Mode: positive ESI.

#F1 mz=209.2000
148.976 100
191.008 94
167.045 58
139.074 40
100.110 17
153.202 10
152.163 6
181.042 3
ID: Reads as siloxane background ion. This scan alone may not settle the call. Confidence 0.88. RT = 30.9 min

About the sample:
Instrument: LTQ Velos ETD
Run type: blank
Method: LC-MS/MS lipidomics, positive mode
Project: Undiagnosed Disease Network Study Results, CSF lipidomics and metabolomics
